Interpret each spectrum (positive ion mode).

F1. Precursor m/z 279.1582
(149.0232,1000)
Ion C16H23O4+, likely [M+H]+ of C16H22O4; structure open. It comes off at 1763 s.
Possible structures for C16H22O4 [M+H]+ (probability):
Dibutyl phthalate, CCCCOC(=O)c1ccccc1C(=O)OCCCC (0.27)
Diisobutyl phthalate, CC(C)COC(=O)c1ccccc1C(=O)OCC(C)C (0.07)
Octyl hydrogen phthalate, CCCCCCCCOC(=O)c1ccccc1C(=O)O (0.07)
other (0.59)
Peak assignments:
149.0232 C8H5O3+

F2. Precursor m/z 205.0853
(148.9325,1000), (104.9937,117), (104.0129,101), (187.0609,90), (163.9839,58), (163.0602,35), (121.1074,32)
Tentative composition C12H13O3+. A better scan would help confirm this. Some main peaks are unassigned, so the spectrum may be mixed. It comes off at 1819 s.

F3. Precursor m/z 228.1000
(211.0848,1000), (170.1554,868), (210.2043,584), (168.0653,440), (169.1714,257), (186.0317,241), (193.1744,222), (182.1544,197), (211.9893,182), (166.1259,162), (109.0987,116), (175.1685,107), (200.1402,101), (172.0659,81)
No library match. Formula: undetermined. It comes off at 1773 s.

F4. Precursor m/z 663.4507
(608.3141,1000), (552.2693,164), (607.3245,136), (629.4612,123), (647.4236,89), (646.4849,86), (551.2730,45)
Composition C42H64O4P+; not identified further. A better scan would help confirm this. Some main peaks are unassigned, so the spectrum may be mixed. It comes off at 1848 s.

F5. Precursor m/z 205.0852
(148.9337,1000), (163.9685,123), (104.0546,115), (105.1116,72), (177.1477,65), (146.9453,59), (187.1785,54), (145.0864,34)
Composition C12H13O3+; not identified further. A better scan would help confirm this. Some main peaks are unassigned, so the spectrum may be mixed. It comes off at 1789 s.

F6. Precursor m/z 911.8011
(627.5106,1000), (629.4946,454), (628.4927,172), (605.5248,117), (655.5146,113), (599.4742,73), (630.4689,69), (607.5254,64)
Composition C57H108NaO6+; not identified further. A better scan would help confirm this. Some main peaks are unassigned, so the spectrum may be mixed. It comes off at 1751 s.

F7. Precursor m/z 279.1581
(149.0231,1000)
Ion C16H23O4+, likely [M+H]+ of C16H22O4; structure open. It comes off at 1830 s.
Possible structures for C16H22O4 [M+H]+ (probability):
Octyl hydrogen phthalate, CCCCCCCCOC(=O)c1ccccc1C(=O)O (0.26)
Dibutyl phthalate, CCCCOC(=O)c1ccccc1C(=O)OCCCC (0.08)
Diisobutyl phthalate, CC(C)COC(=O)c1ccccc1C(=O)OCC(C)C (0.07)
other (0.59)
Peak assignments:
149.0231 C8H5O3+

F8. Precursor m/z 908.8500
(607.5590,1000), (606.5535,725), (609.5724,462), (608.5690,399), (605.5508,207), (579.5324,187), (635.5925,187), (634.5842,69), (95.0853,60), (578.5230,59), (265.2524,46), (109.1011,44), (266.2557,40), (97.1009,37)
Tentative composition C57H112NO6+. The selected precursor is its M+2 isotope peak. It comes off at 1753 s.

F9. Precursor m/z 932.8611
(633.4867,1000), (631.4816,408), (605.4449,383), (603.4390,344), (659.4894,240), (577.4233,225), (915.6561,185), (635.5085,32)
Tentative composition C59H114NO6+. Some main peaks are unassigned, so the spectrum may be mixed. It comes off at 1749 s.

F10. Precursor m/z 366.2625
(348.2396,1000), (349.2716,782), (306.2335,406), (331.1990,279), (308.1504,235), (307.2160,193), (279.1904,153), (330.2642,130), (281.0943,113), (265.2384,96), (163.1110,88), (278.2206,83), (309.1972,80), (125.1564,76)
Tentative composition C21H36NO4+. Some main peaks are unassigned, so the spectrum may be mixed. It comes off at 1829 s.

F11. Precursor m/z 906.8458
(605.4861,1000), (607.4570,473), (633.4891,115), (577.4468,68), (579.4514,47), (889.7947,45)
Tentative composition C57H112NO6+. Some main peaks are unassigned, so the spectrum may be mixed. It comes off at 1748 s.

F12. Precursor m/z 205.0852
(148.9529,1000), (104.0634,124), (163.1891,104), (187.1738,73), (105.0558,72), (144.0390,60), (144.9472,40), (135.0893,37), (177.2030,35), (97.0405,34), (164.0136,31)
Tentative composition C12H13O3+. A better scan would help confirm this. Some main peaks are unassigned, so the spectrum may be mixed. It comes off at 1754 s.

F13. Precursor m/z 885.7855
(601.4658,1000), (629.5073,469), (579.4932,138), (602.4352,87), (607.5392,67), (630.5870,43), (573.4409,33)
Composition C55H106NaO6+; not identified further. A better scan would help confirm this. It comes off at 1756 s.

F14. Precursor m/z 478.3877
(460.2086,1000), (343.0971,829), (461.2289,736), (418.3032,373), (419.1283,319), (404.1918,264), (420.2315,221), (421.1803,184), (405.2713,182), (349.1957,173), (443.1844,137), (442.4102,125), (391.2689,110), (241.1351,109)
Tentative composition C29H52NO4+. Some main peaks are unassigned, so the spectrum may be mixed. It comes off at 1794 s.

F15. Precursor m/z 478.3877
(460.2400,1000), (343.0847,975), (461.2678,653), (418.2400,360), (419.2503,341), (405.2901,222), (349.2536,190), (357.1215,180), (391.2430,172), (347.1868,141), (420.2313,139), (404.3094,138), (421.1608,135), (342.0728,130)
Tentative composition C29H52NO4+. Some main peaks are unassigned, so the spectrum may be mixed. It comes off at 1814 s.

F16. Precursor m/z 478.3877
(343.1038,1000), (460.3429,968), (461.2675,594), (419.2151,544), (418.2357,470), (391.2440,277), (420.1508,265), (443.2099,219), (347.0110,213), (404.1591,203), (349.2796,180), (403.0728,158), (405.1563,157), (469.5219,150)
Tentative composition C29H52NO4+. Some main peaks are unassigned, so the spectrum may be mixed. It comes off at 1851 s.

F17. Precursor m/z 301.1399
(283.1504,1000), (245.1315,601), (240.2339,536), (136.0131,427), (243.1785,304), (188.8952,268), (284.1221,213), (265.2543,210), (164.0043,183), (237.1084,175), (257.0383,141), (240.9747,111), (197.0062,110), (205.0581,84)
Tentative composition C16H22NaO4+. A better scan would help confirm this. It comes off at 1842 s.

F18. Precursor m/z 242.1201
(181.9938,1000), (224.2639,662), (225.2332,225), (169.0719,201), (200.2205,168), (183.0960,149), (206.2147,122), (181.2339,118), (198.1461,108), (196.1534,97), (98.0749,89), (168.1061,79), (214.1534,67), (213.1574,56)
Tentative composition C12H20NO2S+. A better scan would help confirm this. Some main peaks are unassigned, so the spectrum may be mixed. It comes off at 1826 s.

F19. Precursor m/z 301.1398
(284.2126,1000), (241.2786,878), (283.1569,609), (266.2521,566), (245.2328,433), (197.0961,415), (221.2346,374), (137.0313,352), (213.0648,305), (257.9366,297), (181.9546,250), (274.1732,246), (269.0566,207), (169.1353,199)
Tentative composition C16H22NaO4+. A better scan would help confirm this. It comes off at 1788 s.

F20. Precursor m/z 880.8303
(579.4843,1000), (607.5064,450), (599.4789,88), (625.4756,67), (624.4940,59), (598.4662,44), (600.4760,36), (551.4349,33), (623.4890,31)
Tentative composition C55H110NO6+. Some main peaks are unassigned, so the spectrum may be mixed. It comes off at 1762 s.

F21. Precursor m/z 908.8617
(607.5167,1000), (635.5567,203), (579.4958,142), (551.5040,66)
Composition C57H114NO6+; not identified further. Some main peaks are unassigned, so the spectrum may be mixed. It comes off at 1796 s.

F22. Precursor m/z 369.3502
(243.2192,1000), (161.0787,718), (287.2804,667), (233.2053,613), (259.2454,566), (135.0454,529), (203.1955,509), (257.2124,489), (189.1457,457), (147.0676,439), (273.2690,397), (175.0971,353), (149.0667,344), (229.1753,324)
Tentative composition C27H45+. A better scan would help confirm this. Some main peaks are unassigned, so the spectrum may be mixed. It comes off at 1795 s.

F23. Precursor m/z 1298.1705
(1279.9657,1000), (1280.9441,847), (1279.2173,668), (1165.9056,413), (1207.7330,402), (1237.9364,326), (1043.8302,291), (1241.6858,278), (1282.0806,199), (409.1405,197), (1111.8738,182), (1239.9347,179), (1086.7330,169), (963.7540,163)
Tentative composition C90H153O4+. This ion alone may not settle the call. It comes off at 1746 s.

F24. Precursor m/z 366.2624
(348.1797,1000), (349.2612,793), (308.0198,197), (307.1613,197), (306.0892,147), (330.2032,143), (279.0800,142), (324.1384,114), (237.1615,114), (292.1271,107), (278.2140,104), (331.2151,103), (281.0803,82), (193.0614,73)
Tentative composition C21H36NO4+. Some main peaks are unassigned, so the spectrum may be mixed. It comes off at 1770 s.

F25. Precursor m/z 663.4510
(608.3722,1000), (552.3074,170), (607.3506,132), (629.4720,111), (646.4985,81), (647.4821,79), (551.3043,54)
Composition C42H64O4P+; not identified further. A better scan would help confirm this. Some main peaks are unassigned, so the spectrum may be mixed. It comes off at 1812 s.

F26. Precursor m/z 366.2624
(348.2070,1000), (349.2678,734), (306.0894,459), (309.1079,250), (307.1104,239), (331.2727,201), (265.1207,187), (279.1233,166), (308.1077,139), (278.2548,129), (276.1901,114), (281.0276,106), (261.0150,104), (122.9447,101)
Tentative composition C21H36NO4+. Some main peaks are unassigned, so the spectrum may be mixed. It comes off at 1804 s.

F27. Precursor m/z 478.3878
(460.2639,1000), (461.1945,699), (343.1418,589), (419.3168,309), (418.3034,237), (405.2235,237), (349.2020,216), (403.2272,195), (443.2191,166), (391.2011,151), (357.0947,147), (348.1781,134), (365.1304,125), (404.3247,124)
Tentative composition C29H52NO4+. Some main peaks are unassigned, so the spectrum may be mixed. It comes off at 1758 s.

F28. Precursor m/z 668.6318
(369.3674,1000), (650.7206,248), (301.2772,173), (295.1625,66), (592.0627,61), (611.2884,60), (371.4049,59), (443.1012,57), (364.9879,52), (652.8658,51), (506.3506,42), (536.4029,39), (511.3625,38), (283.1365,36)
Composition C45H82NO2+; not identified further. A better scan would help confirm this. Some main peaks are unassigned, so the spectrum may be mixed. It comes off at 1745 s.

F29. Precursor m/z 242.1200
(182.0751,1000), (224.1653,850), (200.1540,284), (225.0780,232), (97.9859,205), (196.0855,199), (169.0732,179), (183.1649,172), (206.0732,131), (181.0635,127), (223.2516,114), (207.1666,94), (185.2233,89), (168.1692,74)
Tentative composition C12H20NO2S+. Some main peaks are unassigned, so the spectrum may be mixed. It comes off at 1850 s.

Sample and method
Organism: Homo sapiens
Acquired on: LTQ Velos ETD
Study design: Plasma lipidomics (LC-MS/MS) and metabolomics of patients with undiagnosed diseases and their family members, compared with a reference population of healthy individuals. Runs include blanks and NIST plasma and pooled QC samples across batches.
Material: blood plasma
Clinical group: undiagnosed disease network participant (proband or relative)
Method: LC-MS/MS lipidomics, positive mode
Title: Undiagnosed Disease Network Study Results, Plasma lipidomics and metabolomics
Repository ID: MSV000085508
